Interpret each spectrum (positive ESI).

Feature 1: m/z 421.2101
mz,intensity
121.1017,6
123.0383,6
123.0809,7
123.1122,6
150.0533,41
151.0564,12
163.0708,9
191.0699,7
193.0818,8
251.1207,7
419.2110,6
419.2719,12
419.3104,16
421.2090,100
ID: Formula: undetermined. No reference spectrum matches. RT = 5.4 min

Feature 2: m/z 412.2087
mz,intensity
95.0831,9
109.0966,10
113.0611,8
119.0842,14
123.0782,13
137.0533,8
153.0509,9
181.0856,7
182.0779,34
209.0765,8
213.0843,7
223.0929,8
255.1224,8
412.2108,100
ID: By mass alone: 119.0842 C9H11+. Formula: undetermined. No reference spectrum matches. RT = 4.4 min

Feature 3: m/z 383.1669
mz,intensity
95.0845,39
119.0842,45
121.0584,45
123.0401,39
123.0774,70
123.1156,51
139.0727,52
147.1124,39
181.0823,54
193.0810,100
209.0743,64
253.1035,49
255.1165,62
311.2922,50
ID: By mass alone: 123.1156 C9H15+, 119.0842 C9H11+, 95.0845 C7H11+. Formula: undetermined. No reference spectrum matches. RT = 5.6 min

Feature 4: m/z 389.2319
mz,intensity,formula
131.0835,11,C10H11+
132.0428,4,
133.0271,8,C8H5O2+
135.0431,5,C8H7O2+
150.0536,5,
163.0376,100,C9H7O3+
164.0420,9,
181.0480,42,C9H9O4+
189.1626,5,C14H21+
191.1786,7,C14H23+
231.1374,5,
353.2093,7,C23H29O3+ loss of 2 H2O
371.2202,21,C23H31O4+ loss of H2O
372.2261,5,
ID: [M+H]+ of C23H32O5; a weak lead is Mer-NF5003E, CC1CCC2C(C)(C)C(O)CCC2(C)C12Cc1c(O)cc(CO)c(C=O)c1O2 or something close to it. Estimated probability 0.60. RT = 4.4 min.
Candidates for C23H32O5 [M+H]+, with the chance of each: Mer-NF5003E, CC1CCC2C(C)(C)C(O)CCC2(C)C12Cc1c(O)cc(CO)c(C=O)c1O2 0.35 | Myrothecisin D, CC1CCC2C(=CCC(O)C2(C)C)C1(C)Cc1c(O)cc(CO)c(C=O)c1O 0.19 | CC1CCC2C(C)(C)C(O)CCC2(C)C12Cc1c(cc(CO)c(C=O)c1O)O2 0.13 | something else 0.33

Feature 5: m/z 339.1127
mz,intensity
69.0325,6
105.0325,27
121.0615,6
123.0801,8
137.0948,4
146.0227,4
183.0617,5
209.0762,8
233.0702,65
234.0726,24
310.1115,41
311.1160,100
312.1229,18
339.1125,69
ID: Neutral losses: CO to 311.1160. By mass alone: 123.0801 C8H11O+. Formula: undetermined. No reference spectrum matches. RT = 4.3 min

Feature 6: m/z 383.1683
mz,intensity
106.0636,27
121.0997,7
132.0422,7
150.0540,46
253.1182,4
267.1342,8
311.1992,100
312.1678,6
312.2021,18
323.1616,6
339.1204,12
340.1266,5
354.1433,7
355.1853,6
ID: By mass alone: 121.0997 C9H13+, 106.0636 C7H8N+. Formula: undetermined. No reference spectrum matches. RT = 5.2 min

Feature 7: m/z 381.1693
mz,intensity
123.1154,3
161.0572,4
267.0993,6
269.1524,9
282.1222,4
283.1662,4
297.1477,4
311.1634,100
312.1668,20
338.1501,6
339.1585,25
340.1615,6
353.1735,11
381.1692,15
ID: Composition C23H25O5+; not identified further. A better scan would help confirm this. RT = 5.4 min

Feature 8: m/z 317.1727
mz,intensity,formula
109.0621,9,
111.0437,8,C6H7O2+
123.1149,17,C9H15+
137.0588,100,C8H9O2+
139.0630,7,
149.0589,7,C9H9O2+
151.1098,9,C10H15O+
165.0531,49,C9H9O3+
165.1246,8,
181.0470,8,
193.0486,12,C10H9O4+
203.0676,6,C12H11O3+
243.0950,7,
282.3147,6,
ID: [M+H]+ of C19H24O4; a weak lead is CCC(C)C=C(C)C=CC(=O)Cc1cc(O)c(C)c(O)c1C=O or something close to it. Likely class: Prenol lipids. Estimated probability 0.50. RT = 5.0 min.
Candidates for C19H24O4 [M+H]+, with the chance of each: CCC(C)C=C(C)C=CC(=O)Cc1cc(O)c(C)c(O)c1C=O 0.47 | something else 0.53

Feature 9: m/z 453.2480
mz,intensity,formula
93.0699,10,C7H9+
107.0854,12,C8H11+
119.0832,21,
121.0618,20,
121.1001,25,C9H13+
123.0786,17,C8H11O+
147.0790,49,C10H11O+
151.1099,15,C10H15O+
163.1099,100,C11H15O+
165.0905,9,C10H13O2+
221.1138,9,
223.0891,10,
237.1087,10,
385.2037,43,
ID: Best ion formula, uncertain: C24H37O8+. Estimated probability 0.54. RT = 4.1 min

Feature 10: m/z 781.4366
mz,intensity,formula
129.0545,12,C6H9O3+
131.0843,8,C10H11+
147.0636,11,C6H11O4+
231.1376,24,
253.1936,29,C19H25+
376.2603,10,
393.1897,7,
395.1637,7,
398.2401,100,C25H34O4+•
399.2433,15,
412.2126,9,
703.4079,17,
704.4108,11,C39H60O11+•
781.4297,9,C41H65O14+ (precursor)
ID: Best ion formula, uncertain: C41H65O14+. A better scan would help confirm this. Estimated probability 0.85. RT = 4.4 min

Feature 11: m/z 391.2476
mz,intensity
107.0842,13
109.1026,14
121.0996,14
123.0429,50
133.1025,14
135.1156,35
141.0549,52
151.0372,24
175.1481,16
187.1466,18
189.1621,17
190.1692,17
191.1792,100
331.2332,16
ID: C23H35O5+; most likely C23H34O5 as [M+H]+. No structure assigned. RT = 4.9 min

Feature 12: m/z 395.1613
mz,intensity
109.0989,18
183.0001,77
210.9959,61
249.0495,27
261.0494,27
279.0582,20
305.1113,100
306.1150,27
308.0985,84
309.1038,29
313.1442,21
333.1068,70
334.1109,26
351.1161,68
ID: Reads as calcium adduct ion (CaC13H31N4O5S+). Estimated probability 0.65. RT = 5.5 min

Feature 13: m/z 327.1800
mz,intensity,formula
105.0690,64,C8H9+
119.0840,57,C9H11+
133.1006,71,C10H13+
147.0792,46,C10H11O+
161.0952,47,C11H13O+
163.0750,44,C10H11O2+
175.0730,54,C11H11O2+
175.1456,60,
185.1309,55,C14H17+
199.1470,43,C15H19+
217.1586,89,
235.1682,100,C15H23O2+ loss of C2H4O4
245.1541,85,
263.1638,57,
ID: C17H27O6+; most likely C17H26O6 as [M+H]+. No structure assigned. Estimated probability 0.83. RT = 4.3 min.
Candidates for C17H26O6 [M+H]+, with the chance of each: 2-(1-carboxyundec-10-enyl)-5-oxooxolane-2-carboxylic acid, C=CCCCCCCCCC(C(=O)O)C1(C(=O)O)CCC(=O)O1 0.29 | CCCCCCC1C=CC(C(C)C(=O)O)C(C(=O)O)C1C(=O)O 0.04 | CCCCCCC1C=CC(CCC(=O)O)C(C(=O)O)C1C(=O)O 0.03 | something else 0.64

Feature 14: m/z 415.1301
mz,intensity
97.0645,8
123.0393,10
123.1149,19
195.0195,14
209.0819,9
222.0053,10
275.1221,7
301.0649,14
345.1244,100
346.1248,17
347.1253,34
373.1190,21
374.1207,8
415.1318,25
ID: Best ion formula, uncertain: C23H24ClO5+. A better scan would help confirm this. RT = 5.7 min

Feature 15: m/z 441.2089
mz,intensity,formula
95.0846,41,C7H11+
109.0990,85,
121.0606,46,C6H10NaO+
123.0389,100,
123.0800,41,C8H11O+
123.1156,53,C9H15+
137.0547,88,
181.0824,61,
183.0646,49,C9H11O4+
209.0755,57,
223.0922,42,C10H16NaO4+
235.1264,61,
237.1085,79,C11H18NaO4+
255.1183,58,C11H20NaO5+
ID: C20H34NaO9+; most likely C20H34O9 as [M+Na]+. No structure assigned. A better scan would help confirm this. Estimated probability 0.73. RT = 5.6 min

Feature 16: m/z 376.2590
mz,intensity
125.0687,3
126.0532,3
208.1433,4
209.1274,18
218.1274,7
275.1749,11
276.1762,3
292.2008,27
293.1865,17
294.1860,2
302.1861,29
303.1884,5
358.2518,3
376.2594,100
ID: Ranked ion formulas (unconfirmed): C21H34N3O3+ (58% of fragment height); C19H39NO4P+ (66% of fragment height). Top candidate: [M+H]+ of C21H33N3O3. If C21H34N3O3+: assigned ions: 218.1274 C12H16N3O+, 209.1274 C11H17N2O2+, 208.1433 C11H18N3O+, 126.0532 C6H8NO2+. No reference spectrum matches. RT = 4.4 min

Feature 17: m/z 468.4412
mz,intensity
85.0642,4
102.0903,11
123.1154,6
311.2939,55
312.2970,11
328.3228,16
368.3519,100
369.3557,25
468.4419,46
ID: Best ion formula, uncertain: C29H58NO3+. A better scan would help confirm this. RT = 5.5 min

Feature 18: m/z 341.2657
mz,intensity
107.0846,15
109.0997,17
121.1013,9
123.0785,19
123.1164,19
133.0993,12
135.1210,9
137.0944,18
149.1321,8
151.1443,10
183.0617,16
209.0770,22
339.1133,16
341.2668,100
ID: By mass alone: 133.0993 C10H13+, 123.1164 C9H15+, 109.0997 C8H13+, 107.0846 C8H11+. Formula: undetermined. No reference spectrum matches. RT = 5.6 min

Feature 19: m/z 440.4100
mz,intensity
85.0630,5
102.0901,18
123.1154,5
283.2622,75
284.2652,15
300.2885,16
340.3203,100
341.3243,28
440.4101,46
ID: C27H54NO3+; most likely C27H53NO3 as [M+H]+. No structure assigned. RT = 5.2 min

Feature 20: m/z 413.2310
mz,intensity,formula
135.0426,5,C8H7O2+
163.0376,100,C9H7O3+
164.0417,10,
165.0529,4,C9H9O3+
191.1793,6,
353.2099,12,C23H29O3+ loss of C2H4O2
354.2157,4,
413.2315,17,C25H33O5+ (precursor)
ID: [M+H-H2O]+ of C25H34O6; a weak lead is Stachybotrysin B, CC(=O)OC1CCC2(C)C(CCC(C)C23Cc2c(O)cc(CO)c(C=O)c2O3)C1(C)C or something close to it. Estimated probability 0.61. RT = 4.8 min.
Candidates for C25H34O6 [M+H-H2O]+, with the chance of each: Stachybotrysin B, CC(=O)OC1CCC2(C)C(CCC(C)C23Cc2c(O)cc(CO)c(C=O)c2O3)C1(C)C 0.06 | Myrothecisin C, CC(=O)OC1CC=C2C(CCC(C)C2(C)Cc2c(O)cc(CO)c(C=O)c2O)C1(C)C 0.05 | something else 0.89

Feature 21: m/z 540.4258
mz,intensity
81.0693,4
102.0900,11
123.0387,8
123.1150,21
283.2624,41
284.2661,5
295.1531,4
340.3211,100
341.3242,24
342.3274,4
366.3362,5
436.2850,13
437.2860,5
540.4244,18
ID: Best ion formula, uncertain: C31H58NO6+. A better scan would help confirm this. RT = 5.3 min

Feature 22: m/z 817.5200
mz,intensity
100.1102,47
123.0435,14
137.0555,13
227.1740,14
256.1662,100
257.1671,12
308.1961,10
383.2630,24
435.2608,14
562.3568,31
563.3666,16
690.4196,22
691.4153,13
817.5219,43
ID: Formula: undetermined. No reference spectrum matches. RT = 4.7 min

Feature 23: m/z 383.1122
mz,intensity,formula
151.0376,100,C8H7O3+
152.0415,8,
187.0741,12,C12H11O2+
190.0608,9,
191.0683,8,C11H11O3+
215.0692,65,C13H11O3+
216.0713,10,
233.0793,24,C13H13O4+
234.0851,4,
ID: Tentatively mitorubrin, CC=CC1=CC2=CC(=O)C(C)(OC(=O)c3c(C)cc(O)cc3O)C(=O)C2=CO1 (C21H18O7, [M+H]+). Estimated probability 0.55. RT = 4.4 min.
Candidates, with the chance of each: mitorubrin, CC=CC1=CC2=CC(=O)C(C)(OC(=O)c3c(C)cc(O)cc3O)C(=O)C2=CO1 as [M+H]+ 0.55 | Purpurquinone C, CC=CC1=CC2=CC(=O)C(C)(OC(=O)c3c(C)cc(O)cc3O)C(=O)C2(O)CO1 as [M+H-H2O]+ 0.03 | Talaraculone F, Cc1cc(O)cc(O)c1C(=O)OC1C2=COC(C=CCO)=CC2=CC(=O)C1(C)O as [M+H-H2O]+ 0.03 | something else 0.39

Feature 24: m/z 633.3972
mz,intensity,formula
97.0628,3,
123.0414,5,
125.0200,2,C4H6NaO3+
137.0576,2,C8H9O2+
181.0848,2,
197.0775,3,C8H14NaO4+
239.0921,2,
255.1190,3,C11H20NaO5+
325.1619,3,C17H25O6+
513.3547,7,C32H49O5+
514.3593,3,
573.3755,25,C34H53O7+ loss of H5NaO2
574.3785,6,
633.3957,100,C34H58NaO9+ (precursor)
ID: Best ion formula, uncertain: C34H58NaO9+. Estimated probability 0.81. RT = 5.6 min

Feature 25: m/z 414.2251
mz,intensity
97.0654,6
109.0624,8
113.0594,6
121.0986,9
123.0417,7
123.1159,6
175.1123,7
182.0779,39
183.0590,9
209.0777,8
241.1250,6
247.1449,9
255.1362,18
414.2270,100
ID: By mass alone: 123.1159 C9H15+, 113.0594 C6H9O2+. Formula: undetermined. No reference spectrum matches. RT = 4.3 min

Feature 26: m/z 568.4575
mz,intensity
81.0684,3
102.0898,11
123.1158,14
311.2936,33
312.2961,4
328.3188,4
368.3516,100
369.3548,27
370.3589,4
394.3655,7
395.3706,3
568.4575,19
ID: Best ion formula, uncertain: C33H62NO6+. A better scan would help confirm this. RT = 5.6 min

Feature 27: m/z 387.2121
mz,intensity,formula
95.0862,2,
97.0626,3,
99.0428,3,C5H7O2+
109.0618,2,C5H10NaO+
123.0434,2,
123.0792,4,C8H11O+
133.0266,2,C8H5O2+
163.0356,2,C7H8NaO3+
181.0846,2,
213.1255,2,C15H17O+
231.1349,4,C15H19O2+
247.1658,25,C14H24NaO2+
248.1700,3,
387.2127,100,C21H32NaO5+ (precursor)
ID: C21H32NaO5+; most likely C21H32O5 as [M+Na]+. No structure assigned. A better scan would help confirm this. Estimated probability 0.78. RT = 4.1 min.
Candidates for C21H32O5 [M+Na]+, with the chance of each: Talarolutin B, CC1CC(=O)C2=C(O1)OC1(C)CCC3C(C)(C)C(O)CC(O)C3(C)C1C2 0.16 | Tricycloalternarene 6a, CC(CCC(O)C(C)(C)O)C1=CCC2(C)OC3=C(CC12)C(=O)CCC3O 0.08 | Tricycloalternarene E, CC(CO)CCCC(C)C1=CCC2(C)OC3=C(CC12O)C(=O)C(O)CC3 0.08 | Tricycloalternarene 6b, CC(CCC(O)C(C)(C)O)C1=CCC2(C)OC3=C(CC12)C(=O)C(O)CC3 0.06 | something else 0.62

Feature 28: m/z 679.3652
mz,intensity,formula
97.0641,9,C6H9O+
99.0419,11,
123.0360,8,
157.0870,11,
209.0789,17,
223.0941,10,C12H15O4+
237.1062,19,
279.1231,10,
295.1511,9,C16H23O5+
323.1394,8,
325.1554,10,C24H21O+
337.1943,8,C17H30NaO5+
351.1779,100,C19H27O6+
352.1790,17,
ID: [2M+Na]+ of C17H28O6; probably CCCCCCCCCCC(C(=O)O)C1(C(=O)O)CCC(=O)O1 or a near isomer. Another ion of the same compound would help confirm this. Estimated probability 0.87. RT = 4.6 min

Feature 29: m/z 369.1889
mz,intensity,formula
97.0623,13,C4H10NaO+
109.1004,12,C8H13+
119.0834,16,
123.0396,15,
123.0810,12,
125.0206,10,C4H6NaO3+
133.0992,10,C10H13+
137.0566,15,C6H10NaO2+
161.0944,13,C11H13O+
163.0382,100,C9H7O3+
164.0435,11,
179.0328,27,C9H7O4+
209.0789,11,
369.1881,12,
ID: [M+Na]+ of C17H30O7; a weak lead is 3-Hydroxytetradecane-1,3,4-tricarboxylate, CCCCCCCCCCC(C(=O)O)C(O)(CCC(=O)O)C(=O)O or something close to it. A better scan would help confirm this. Estimated probability 0.54. RT = 4.4 min.
Candidates for C17H30O7 [M+Na]+, with the chance of each: 3-Hydroxytetradecane-1,3,4-tricarboxylate, CCCCCCCCCCC(C(=O)O)C(O)(CCC(=O)O)C(=O)O 0.27 | 2-hydroxytetradecane-1,2,3-tricarboxylic acid, CCCCCCCCCCCC(C(=O)O)C(O)(CC(=O)O)C(=O)O 0.09 | something else 0.64

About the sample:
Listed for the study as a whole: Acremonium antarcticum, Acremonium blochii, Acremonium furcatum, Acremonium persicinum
Acquired on: impact HD
Preparation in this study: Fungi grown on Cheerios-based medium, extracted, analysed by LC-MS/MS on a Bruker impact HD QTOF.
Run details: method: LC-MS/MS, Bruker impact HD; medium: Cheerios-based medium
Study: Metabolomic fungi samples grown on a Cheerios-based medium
